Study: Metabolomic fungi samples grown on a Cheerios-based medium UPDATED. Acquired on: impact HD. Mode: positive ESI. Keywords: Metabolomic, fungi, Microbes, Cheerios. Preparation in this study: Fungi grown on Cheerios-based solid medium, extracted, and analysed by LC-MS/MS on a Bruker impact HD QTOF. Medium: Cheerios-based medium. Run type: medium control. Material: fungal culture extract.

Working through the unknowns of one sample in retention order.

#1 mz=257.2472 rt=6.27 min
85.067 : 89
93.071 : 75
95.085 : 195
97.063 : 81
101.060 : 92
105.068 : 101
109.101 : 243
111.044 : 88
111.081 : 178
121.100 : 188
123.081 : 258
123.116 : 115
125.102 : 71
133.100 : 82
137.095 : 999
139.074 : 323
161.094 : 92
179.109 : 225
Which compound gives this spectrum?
Ion C16H33O2+, likely [M+H]+ of C16H32O2; structure open.

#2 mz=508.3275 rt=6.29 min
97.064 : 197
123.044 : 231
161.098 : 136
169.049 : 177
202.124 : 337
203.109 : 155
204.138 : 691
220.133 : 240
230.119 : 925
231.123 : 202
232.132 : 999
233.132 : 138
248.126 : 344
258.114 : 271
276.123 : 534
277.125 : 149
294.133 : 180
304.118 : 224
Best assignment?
Best ion formula, uncertain: C28H46NO7+. Estimated probability 0.60.
Peak assignments: 294.133 C15H20NO5+; 276.123 C15H18NO4+; 233.132 C18H17+; 232.132 C14H18NO2+; 220.133 C13H18NO2+; 204.138 C13H18NO+; 169.049 C8H9O4+; 97.064 C6H9O+

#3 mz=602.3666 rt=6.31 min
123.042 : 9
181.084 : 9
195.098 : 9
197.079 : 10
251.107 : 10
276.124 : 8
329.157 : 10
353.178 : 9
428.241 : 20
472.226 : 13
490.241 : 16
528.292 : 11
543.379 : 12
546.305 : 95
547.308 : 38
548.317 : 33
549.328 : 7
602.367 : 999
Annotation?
Losses from the precursor: C4H8 to 546.305.

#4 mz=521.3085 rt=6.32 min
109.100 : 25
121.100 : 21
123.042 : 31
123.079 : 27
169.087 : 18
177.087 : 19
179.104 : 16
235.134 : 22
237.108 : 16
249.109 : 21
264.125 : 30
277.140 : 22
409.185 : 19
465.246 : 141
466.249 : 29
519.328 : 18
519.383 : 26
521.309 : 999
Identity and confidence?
Ion C27H46NaO8+, likely [M+Na]+ of C27H46O8; structure open. A better scan would help confirm this. Estimated probability 0.80.
Peak assignments: 521.309 precursor; 465.246 C23H38NaO8+ loss of C4H8; 277.140 C14H22NaO4+; 249.109 C12H18NaO4+; 237.108 C11H18NaO4+; 179.104 C9H16NaO2+; 121.100 C9H13+; 109.100 C8H13+

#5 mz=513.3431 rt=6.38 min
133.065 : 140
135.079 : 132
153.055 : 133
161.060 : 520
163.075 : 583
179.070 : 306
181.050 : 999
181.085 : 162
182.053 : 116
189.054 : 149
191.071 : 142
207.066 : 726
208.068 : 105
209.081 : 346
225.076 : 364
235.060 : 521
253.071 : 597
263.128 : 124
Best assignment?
Ion C28H49O8+, likely [M+H]+ of C28H48O8; structure open. Estimated probability 0.86.
Peak assignments: 263.128 C15H19O4+; 253.071 C12H13O6+; 235.060 C12H11O5+; 225.076 C11H13O5+; 207.066 C11H11O4+; 191.071 C11H11O3+; 189.054 C11H9O3+; 181.050 C9H9O4+; 179.070 C10H11O3+; 163.075 C10H11O2+; 161.060 C10H9O2+; 153.055 C8H9O3+; 135.079 C9H11O+; 133.065 C9H9O+

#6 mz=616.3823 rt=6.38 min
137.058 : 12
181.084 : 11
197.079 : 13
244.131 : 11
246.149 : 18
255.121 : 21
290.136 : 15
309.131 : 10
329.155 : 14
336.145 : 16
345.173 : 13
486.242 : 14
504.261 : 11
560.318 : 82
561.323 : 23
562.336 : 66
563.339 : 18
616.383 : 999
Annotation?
Losses from the precursor: C4H8 to 560.318.

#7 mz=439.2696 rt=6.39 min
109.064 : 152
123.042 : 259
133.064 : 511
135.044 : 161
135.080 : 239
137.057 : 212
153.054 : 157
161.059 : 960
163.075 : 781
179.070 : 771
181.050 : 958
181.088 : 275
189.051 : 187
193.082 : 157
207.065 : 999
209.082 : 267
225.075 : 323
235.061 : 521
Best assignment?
Ion C24H39O7+, likely [M+H]+ of C24H38O7; structure open. Estimated probability 0.78.
Peak assignments: 225.075 C11H13O5+; 207.065 C11H11O4+; 179.070 C10H11O3+; 163.075 C10H11O2+; 161.059 C10H9O2+; 153.054 C8H9O3+; 135.080 C9H11O+; 135.044 C8H7O2+; 133.064 C9H9O+; 109.064 C7H9O+

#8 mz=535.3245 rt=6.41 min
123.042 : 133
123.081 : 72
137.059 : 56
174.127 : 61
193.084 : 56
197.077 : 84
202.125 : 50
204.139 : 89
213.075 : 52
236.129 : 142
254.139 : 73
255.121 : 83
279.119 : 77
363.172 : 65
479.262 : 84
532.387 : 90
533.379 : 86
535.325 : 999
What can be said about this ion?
Best ion formula, uncertain: C28H48NaO8+. Another ion of the same compound would help confirm this.
